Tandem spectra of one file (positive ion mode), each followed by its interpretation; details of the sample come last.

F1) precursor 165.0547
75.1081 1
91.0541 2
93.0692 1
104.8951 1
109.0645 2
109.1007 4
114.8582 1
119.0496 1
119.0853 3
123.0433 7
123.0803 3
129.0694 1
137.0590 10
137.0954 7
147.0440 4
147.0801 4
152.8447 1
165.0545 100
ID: Best ion formula, uncertain: C9H9O3+. Elutes at 0.4 min.

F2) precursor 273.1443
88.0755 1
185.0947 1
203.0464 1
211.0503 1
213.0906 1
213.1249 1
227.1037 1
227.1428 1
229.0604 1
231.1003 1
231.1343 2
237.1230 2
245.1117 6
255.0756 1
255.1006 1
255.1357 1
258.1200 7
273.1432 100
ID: Neutral losses: C2H4 to 245.1117, 2 H2O to 237.1230. Fragments with one fitting formula: 88.0755 C4H10NO+. Elutes at 1.1 min.

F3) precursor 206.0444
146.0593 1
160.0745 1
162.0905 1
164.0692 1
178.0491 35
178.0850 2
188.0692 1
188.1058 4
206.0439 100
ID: Tentatively xanthurenic acid, O=C(O)c1cc(O)c2cccc(O)c2n1 (C10H7NO4, [M+H]+). (p = 0.57). Elutes at 2.3 min.
Fragment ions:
  206.0439 C10H8NO4+ (precursor)
  178.0491 C9H8NO3+
Chance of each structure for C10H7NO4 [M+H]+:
  xanthurenic acid, O=C(O)c1cc(O)c2cccc(O)c2n1, p=57%
  6-hydroxykynurenic acid, O=C(O)c1cc(=O)c2cc(O)ccc2[nH]1, p=5%
  not listed, p=38%

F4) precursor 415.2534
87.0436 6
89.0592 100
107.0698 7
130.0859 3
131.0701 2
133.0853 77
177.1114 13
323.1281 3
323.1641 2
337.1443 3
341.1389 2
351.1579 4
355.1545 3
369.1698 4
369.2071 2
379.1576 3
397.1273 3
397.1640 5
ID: Tentatively Nonaethylene glycol, OCCOCCOCCOCCOCCOCCOCCOCCOCCO (C18H38O10, [M+H]+). Likely class: Organooxygen compounds. (p = 0.57). Elutes at 4.8 min.
Fragment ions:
  177.1114 C8H17O4+
  107.0698 C4H11O3+
  89.0592 C4H9O2+
  87.0436 C4H7O2+
Chance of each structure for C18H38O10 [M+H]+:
  Nonaethylene glycol, OCCOCCOCCOCCOCCOCCOCCOCCOCCO, p=57%
  not listed, p=43%

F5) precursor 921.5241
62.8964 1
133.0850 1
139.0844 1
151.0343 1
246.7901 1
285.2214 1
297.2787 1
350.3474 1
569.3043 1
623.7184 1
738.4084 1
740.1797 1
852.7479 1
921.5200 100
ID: Best ion formula, uncertain: C40H82NaO21+. This scan alone may not settle the call. Elutes at 4.9 min.

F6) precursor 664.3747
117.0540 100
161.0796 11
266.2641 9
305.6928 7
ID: Best ion formula, uncertain: C28H58NO16+. (p = 0.54). Elutes at 5.5 min.
Fragment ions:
  161.0796 C7H13O4+
  117.0540 C5H9O3+
Chance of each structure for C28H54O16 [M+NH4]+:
  O=C(O)CCOCCOCCOCCOCCOCCOCCOCCOCCOCCOCCOCCOCCC(=O)O, p=37%
  not listed, p=63%

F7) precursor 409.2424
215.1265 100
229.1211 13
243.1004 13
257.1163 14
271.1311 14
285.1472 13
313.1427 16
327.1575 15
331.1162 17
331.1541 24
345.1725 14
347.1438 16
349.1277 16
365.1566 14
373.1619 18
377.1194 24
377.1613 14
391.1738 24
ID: Composition C19H37O9+; not identified further. This scan alone may not settle the call. Elutes at 5.6 min.

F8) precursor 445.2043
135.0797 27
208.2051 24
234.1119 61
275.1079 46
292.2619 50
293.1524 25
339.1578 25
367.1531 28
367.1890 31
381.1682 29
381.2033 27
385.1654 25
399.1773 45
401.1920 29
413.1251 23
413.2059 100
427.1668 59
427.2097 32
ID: Fragments with one fitting formula: 135.0797 C9H11O+. Elutes at 5.7 min.

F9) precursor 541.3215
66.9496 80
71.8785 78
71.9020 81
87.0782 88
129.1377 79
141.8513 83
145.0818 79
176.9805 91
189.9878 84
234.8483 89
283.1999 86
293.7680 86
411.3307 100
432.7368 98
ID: Composition C25H49O12+; not identified further. This scan alone may not settle the call. Elutes at 5.9 min.

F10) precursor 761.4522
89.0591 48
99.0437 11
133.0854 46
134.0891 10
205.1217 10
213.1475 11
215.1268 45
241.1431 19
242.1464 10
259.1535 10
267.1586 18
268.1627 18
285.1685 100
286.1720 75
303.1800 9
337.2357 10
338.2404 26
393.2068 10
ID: C35H69O17+; most likely C35H68O17 as [M+H]+. No structure assigned. This scan alone may not settle the call. (p = 0.87). Elutes at 6.3 min.
Fragment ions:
  337.2357 C20H33O4+
  285.1685 C15H25O5+
  267.1586 C15H23O4+
  259.1535 C13H23O5+
  241.1431 C13H21O4+
  215.1268 C11H19O4+
  213.1475 C12H21O3+
  205.1217 C13H17O2+
  99.0437 C5H7O2+
  89.0591 C4H9O2+
Chance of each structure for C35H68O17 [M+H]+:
  O=C(O)CCCCCCCC(=O)OCCOCCOCCOCCOCCOCCOCCOCCOCCOCCOCCOCCOCCO (in silico), p=15%
  not listed, p=85%

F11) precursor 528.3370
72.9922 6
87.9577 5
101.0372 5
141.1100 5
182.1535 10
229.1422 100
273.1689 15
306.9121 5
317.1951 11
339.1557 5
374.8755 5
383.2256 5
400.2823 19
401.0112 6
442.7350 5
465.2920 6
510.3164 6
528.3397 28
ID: Best ion formula, uncertain: C24H50NO11+. This scan alone may not settle the call. (p = 0.72). Elutes at 6.4 min.
Fragment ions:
  528.3397 C24H50NO11+ (precursor)
  383.2256 C17H35O9+
  273.1689 C14H25O5+
  229.1422 C12H21O4+
  182.1535 C11H20NO+
  101.0372 C8H5+
  72.9922 C2HO3+
Chance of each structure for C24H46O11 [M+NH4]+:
  CCCCCCCCCCCCOC1OC(COC2OC(CO)C(O)C(O)C2O)C(O)C(O)C1O, p=9%
  CCCCCCCCCCC(C)OC1OC(CO)C(OC2OC(CO)C(O)C(O)C2O)C(O)C1O, p=4%
  CCCCCCCCCCCCOC1OC(CO)C(O)C(O)C1OC1OC(CO)C(O)C(O)C1O, p=3%
  CCCCCCCCCCCCOC1OC(CO)C(OC2OC(CO)C(O)C(O)C2O)C(O)C1O, p=3%
  not listed, p=81%

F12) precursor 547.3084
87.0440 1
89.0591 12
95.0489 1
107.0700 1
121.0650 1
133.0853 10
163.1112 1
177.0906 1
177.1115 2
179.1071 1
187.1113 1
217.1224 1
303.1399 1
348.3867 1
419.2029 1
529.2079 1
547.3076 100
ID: C25H48NaO11+; most likely C25H48O11 as [M+Na]+. No structure assigned. This ion alone may not settle the call. (p = 0.88). Elutes at 6.9 min.
Fragment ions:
  547.3076 C25H48NaO11+ (precursor)
  303.1399 C12H24NaO7+
  187.1113 C13H15O+
  177.1115 C8H17O4+
  177.0906 C11H13O2+
  163.1112 C11H15O+
  121.0650 C8H9O+
  107.0700 C4H11O3+
  95.0489 C6H7O+
  89.0591 C4H9O2+
  87.0440 C4H7O2+

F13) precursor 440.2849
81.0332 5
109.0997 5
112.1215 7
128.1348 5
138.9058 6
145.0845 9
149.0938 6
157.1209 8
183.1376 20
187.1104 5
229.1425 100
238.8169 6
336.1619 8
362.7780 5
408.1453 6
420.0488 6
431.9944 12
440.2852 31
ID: C20H42NO9+; most likely C20H38O9 as [M+NH4]+. No structure assigned. This scan alone may not settle the call. (p = 0.88). Elutes at 6.9 min.
Fragment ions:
  440.2852 C20H42NO9+ (precursor)
  229.1425 C12H21O4+
  187.1104 C13H15O+
  183.1376 C11H19O2+
  157.1209 C9H17O2+
  145.0845 C7H13O3+
  109.0997 C8H13+
  81.0332 C5H5O+
Chance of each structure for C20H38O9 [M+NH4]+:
  O=C(O)CCCCCCCCC(=O)OCCOCCOCCOCCOCCO, p=44%
  not listed, p=56%

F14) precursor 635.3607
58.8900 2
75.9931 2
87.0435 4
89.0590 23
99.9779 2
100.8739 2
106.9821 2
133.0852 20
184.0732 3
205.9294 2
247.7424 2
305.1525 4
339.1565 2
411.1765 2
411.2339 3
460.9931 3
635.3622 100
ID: C29H56NaO13+; most likely C29H56O13 as [M+Na]+. No structure assigned. This ion alone may not settle the call. (p = 0.81). Elutes at 7.0 min.
Fragment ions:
  635.3622 C29H56NaO13+ (precursor)
  411.2339 C20H36NaO7+
  339.1565 C21H23O4+
  305.1525 C21H21O2+
  89.0590 C4H9O2+
  87.0435 C4H7O2+

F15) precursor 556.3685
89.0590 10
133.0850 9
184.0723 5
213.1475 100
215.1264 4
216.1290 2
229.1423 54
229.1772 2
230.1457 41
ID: Composition C26H54NO11+; not identified further. This scan alone may not settle the call. (p = 0.94). Elutes at 7.1 min.
Fragment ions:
  229.1423 C12H21O4+
  213.1475 C12H21O3+
  89.0590 C4H9O2+

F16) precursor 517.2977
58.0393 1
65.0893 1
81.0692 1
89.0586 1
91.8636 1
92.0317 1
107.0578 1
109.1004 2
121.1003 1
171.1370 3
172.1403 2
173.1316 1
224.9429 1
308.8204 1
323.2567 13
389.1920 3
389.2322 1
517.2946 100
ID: Fragments with one fitting formula: 173.1316 C13H17+, 171.1370 C10H19O2+, 121.1003 C9H13+, 109.1004 C8H13+, 81.0692 C6H9+. Elutes at 8.2 min.

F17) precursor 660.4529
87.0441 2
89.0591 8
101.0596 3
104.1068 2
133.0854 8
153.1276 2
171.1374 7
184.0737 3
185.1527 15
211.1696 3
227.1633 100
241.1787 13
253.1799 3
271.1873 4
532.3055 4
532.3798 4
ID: Fragments with one fitting formula: 171.1374 C10H19O2+, 89.0591 C4H9O2+. Elutes at 8.5 min.

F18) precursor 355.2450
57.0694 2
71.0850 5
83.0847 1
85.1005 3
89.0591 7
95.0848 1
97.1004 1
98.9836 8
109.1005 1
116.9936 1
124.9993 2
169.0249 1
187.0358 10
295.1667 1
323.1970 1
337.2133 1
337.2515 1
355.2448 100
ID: Fragments with one fitting formula: 109.1005 C8H13+, 97.1004 C7H13+, 95.0848 C7H11+, 89.0591 C4H9O2+, 85.1005 C6H13+, 83.0847 C6H11+, 71.0850 C5H11+, 57.0694 C4H9+. Commonly read as 89.0591 (polyethylene glycol unit), though other structures fit. Ranked ion formulas (unconfirmed): C18H36NaO5+, score 0.21. Elutes at 9.9 min.

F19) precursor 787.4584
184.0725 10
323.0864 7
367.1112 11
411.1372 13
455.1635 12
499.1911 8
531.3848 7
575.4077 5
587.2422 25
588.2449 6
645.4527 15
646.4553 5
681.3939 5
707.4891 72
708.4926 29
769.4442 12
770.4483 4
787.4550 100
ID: Best ion formula, uncertain: C39H72KO13+. This ion alone may not settle the call. (p = 0.54). Elutes at 10.0 min.
Fragment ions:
  787.4550 C39H72KO13+ (precursor)
  769.4442 C39H70KO12+
  707.4891 C37H71O12+
  681.3939 C35H62KO10+
  645.4527 C35H65O10+
  587.2422 C26H44KO12+
  499.1911 C22H36KO10+
  184.0725 C9H12O4+•

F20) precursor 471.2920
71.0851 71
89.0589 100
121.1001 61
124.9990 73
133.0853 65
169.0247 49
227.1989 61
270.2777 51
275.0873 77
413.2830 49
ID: [M+Na]+ of C23H44O8; a weak lead is CCCCCCCCCCCC(=O)OCCOCCOCCOCCOCCC(=O)O or something close to it. This ion alone may not settle the call. (p = 0.54). Elutes at 10.2 min.
Fragment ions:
  227.1989 C14H27O2+
  121.1001 C9H13+
  89.0589 C4H9O2+
  71.0851 C5H11+

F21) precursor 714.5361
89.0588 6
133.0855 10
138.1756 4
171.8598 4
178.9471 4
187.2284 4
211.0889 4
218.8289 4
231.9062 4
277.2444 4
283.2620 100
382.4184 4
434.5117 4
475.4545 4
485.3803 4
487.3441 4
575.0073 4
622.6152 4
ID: [M+NH4]+ of C36H72O12; a weak lead is CCCCCCCCCCCCCCCC(=O)OCCOCCOCCOCCOCCOCCOCCOCCOCCOCCO or something close to it. This scan alone may not settle the call. (p = 0.56). Elutes at 10.8 min.
Fragment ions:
  283.2620 C18H35O2+
  89.0588 C4H9O2+
Chance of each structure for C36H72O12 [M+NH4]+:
  CCCCCCCCCCCCCCCC(=O)OCCOCCOCCOCCOCCOCCOCCOCCOCCOCCO, p=56%
  not listed, p=44%

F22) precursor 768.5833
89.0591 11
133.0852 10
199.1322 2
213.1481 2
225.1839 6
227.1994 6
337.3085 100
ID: Fragments with one fitting formula: 89.0591 C4H9O2+. Elutes at 11.2 min.

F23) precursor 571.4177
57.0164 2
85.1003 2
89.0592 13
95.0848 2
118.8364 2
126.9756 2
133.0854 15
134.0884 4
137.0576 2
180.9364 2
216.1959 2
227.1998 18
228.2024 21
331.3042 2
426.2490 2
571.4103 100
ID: Fragments with one fitting formula: 95.0848 C7H11+, 89.0592 C4H9O2+, 85.1003 C6H13+. Commonly read as 89.0592 (polyethylene glycol unit), though other structures fit. Elutes at 11.3 min.

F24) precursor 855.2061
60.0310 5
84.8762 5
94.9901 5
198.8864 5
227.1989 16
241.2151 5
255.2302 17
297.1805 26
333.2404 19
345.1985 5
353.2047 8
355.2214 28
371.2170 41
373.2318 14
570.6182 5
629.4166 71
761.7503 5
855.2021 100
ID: No annotation. Elutes at 12.3 min.

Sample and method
Source given for the study: environmental samples
Acquired on: LTQ Orbitrap Elite
Material: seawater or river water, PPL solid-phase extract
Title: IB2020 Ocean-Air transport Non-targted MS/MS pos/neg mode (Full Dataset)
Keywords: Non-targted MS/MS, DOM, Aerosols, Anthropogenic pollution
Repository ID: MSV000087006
